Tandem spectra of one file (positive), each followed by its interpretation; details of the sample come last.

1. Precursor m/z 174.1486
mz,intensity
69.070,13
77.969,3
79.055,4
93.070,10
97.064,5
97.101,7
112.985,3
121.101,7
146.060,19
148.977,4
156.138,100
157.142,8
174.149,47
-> Tentatively 9-aminononanoic acid, NCCCCCCCCC(=O)O (C9H19NO2, [M+H]+). (p = 0.65). tR 1.8 min.
Candidates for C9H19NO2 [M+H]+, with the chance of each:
- 9-aminononanoic acid, NCCCCCCCCC(=O)O: 0.65
- something else: 0.35
Annotated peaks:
- m/z 69.070 C5H9+
- m/z 79.055 C6H7+ (loss of C3H13NO2)
- m/z 93.070 C7H9+ (loss of C2H11NO2)
- m/z 97.064 C6H9O+ (loss of C3H11NO)
- m/z 97.101 C7H13+ (loss of C2H7NO2)
- m/z 121.101 C9H13+ (loss of 2 H2O + NH3)
- m/z 156.138 C9H18NO+ (loss of H2O)
- m/z 174.149 precursor

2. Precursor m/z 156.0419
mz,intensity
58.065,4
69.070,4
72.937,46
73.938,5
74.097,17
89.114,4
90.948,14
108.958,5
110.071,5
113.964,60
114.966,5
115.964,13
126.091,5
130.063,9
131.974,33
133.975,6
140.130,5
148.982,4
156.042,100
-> Small ions: 58.065 C3H8N+. tR 1.9 min.

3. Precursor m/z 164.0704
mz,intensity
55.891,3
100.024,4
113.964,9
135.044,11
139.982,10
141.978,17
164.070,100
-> The ion is C9H10NO2+. A better scan would help confirm this. tR 1.9 min.

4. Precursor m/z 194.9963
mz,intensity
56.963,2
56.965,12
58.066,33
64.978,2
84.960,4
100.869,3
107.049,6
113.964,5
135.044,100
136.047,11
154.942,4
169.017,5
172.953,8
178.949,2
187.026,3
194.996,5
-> No confident match or formula. tR 1.7 min.

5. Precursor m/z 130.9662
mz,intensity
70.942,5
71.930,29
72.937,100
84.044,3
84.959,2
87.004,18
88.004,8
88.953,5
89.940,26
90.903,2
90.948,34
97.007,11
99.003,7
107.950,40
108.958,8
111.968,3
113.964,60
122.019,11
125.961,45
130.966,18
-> Likely inorganic or metal-containing ion. (p = 0.80). tR 1.8 min.

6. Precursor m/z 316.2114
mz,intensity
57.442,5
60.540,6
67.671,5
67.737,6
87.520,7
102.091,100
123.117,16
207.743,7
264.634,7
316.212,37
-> Likely formula C16H29NO5 ([M+H]+, ion C16H30NO5+). A better scan would help confirm this. (p = 0.83). tR 1.9 min.
Annotated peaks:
- m/z 102.091 C5H12NO+
- m/z 123.117 C9H15+
- m/z 316.212 precursor

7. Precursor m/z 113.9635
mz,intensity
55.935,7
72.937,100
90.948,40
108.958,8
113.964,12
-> Likely inorganic or metal-containing ion. (p = 0.80). tR 1.7 min.

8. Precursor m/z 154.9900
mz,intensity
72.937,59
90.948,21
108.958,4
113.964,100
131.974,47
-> Likely inorganic or metal-containing ion. (p = 0.80). tR 2.0 min.

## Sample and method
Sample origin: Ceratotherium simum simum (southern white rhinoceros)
MS platform: Q Exactive
Preparation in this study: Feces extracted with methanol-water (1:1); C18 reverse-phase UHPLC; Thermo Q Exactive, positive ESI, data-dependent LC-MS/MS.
Extract: methanol-water (1:1)
Latitude and longitude as deposited: 32.88 N, 117.23 W
Sex: female
Health: healthy
Material: feces
Method: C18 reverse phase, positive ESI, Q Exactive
Setting: zoo
Data set: SD Zoo - Rhino fecal samples 2019
Accession: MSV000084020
